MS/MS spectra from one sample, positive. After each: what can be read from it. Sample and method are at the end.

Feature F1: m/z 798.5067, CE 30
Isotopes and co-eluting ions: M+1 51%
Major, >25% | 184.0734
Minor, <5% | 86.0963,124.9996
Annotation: Best ion formula, uncertain: C46H73NO8P+. tR 5.5 min.
Peaks: 184.0734 = C5H15NO4P+

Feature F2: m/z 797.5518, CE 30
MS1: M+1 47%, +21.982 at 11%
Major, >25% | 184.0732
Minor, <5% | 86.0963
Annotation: Likely the lipid PC 36:5;O (C44H78NO9P, [M+H]+). What was isolated is the M+1 isotope of that ion. tR 5.5 min.

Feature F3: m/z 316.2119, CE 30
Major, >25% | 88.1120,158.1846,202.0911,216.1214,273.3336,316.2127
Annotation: Best ion formula, uncertain: C16H30NO5+. A better scan would help confirm this. The spectrum may be mixed. tR 5.5 min.

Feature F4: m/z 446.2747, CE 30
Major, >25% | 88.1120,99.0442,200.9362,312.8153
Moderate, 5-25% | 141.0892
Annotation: By mass alone: 99.0442 C5H7O2+, 88.1120 C5H14N+. The spectrum may be mixed. tR 5.5 min.

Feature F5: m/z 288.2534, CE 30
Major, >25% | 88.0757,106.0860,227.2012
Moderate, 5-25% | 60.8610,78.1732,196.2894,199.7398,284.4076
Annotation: [M+H]+ of C16H33NO3: Lauryl diethanolamide, CCCCCCCCCCCC(=O)N(CCO)CCO, or an isomer much like it. Class: Fatty Acyls. The spectrum may be mixed. tR 5.5 min.
Structure candidates for C16H33NO3 [M+H]+, most likely first: Lauryl diethanolamide, CCCCCCCCCCCC(=O)N(CCO)CCO: 0.16; something else: 0.84
Peaks: 88.0757 = C4H10NO+; 106.0860 = C4H12NO2+

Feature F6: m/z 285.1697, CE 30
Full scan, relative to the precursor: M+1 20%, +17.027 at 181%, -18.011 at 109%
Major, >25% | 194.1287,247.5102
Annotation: Composition C15H25O5+; not identified further. Another ion of the same compound would help confirm this. tR 5.5 min.

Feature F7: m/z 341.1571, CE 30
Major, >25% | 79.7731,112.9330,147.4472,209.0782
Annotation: Best ion formula, uncertain: C15H26NaO7+. Another ion of the same compound would help confirm this. Much of the strong signal is not assigned to this ion. The spectrum may be mixed. tR 5.5 min.

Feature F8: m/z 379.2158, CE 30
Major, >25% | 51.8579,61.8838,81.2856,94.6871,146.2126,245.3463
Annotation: Best ion formula, uncertain: C17H32NO8+. What was isolated is the M+1 isotope of that ion. The spectrum may be mixed. tR 5.5 min.

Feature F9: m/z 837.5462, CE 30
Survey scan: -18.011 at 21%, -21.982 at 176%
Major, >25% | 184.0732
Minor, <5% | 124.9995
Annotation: Tentatively the lipid PC 38:7;O2 (C46H78NO10P, [M+H]+). What was isolated is the M+1 isotope of that ion. tR 5.5 min.

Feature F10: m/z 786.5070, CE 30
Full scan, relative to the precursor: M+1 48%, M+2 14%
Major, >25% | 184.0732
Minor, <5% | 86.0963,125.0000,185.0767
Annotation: Best ion formula, uncertain: C45H73NO8P+. Class: Glycerophospholipids. tR 5.5 min.
Peaks: 184.0732 = C5H15NO4P+

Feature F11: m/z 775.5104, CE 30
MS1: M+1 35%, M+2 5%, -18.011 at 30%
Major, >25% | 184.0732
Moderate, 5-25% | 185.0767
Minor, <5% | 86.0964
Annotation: Best ion formula, uncertain: C44H73NO8P+. Class: Glycerophospholipids. What was isolated is the M+1 isotope of that ion. tR 5.5 min.

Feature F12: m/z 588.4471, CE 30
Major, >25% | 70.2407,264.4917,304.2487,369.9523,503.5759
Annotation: Composition C32H62NO8+; not identified further. A better scan would help confirm this. Much of the strong signal is not assigned to this ion. The spectrum may be mixed. tR 5.6 min.

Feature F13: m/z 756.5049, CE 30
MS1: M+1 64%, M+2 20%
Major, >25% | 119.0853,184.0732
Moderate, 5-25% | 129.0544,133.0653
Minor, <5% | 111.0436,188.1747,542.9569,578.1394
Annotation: By mass alone: 129.0544 C6H9O3+, 119.0853 C9H11+. tR 5.6 min.

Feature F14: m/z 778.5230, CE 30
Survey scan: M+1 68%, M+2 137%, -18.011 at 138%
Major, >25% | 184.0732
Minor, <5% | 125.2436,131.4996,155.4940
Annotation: Best ion formula, uncertain: C40H77NO11P+. Another ion of the same compound would help confirm this. tR 5.6 min.
Peaks: 184.0732 = C5H15NO4P+

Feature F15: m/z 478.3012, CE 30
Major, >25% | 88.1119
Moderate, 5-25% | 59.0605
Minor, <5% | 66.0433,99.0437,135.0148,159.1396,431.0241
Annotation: By mass alone: 88.1119 C5H14N+, 59.0605 C2H7N2+. The spectrum may be mixed. tR 5.6 min.

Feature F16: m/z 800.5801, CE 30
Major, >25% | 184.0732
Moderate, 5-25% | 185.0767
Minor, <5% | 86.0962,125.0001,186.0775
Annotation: Best ion formula, uncertain: C44H83NO9P+. Class: Glycerophospholipids. The spectrum may be mixed. tR 5.6 min.
Peaks: 184.0732 = C5H15NO4P+

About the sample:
Sample origin: Caenorhabditis elegans
MS platform: Thermo Orbitrap ID-X Tribrid
Time: day 1 adult
Material: whole worms (day 1 adults)
Method: positive mode lipidomics, C18
Medium: NGM plates with OP50, 51 mM NaCl
Genotype: wild type
This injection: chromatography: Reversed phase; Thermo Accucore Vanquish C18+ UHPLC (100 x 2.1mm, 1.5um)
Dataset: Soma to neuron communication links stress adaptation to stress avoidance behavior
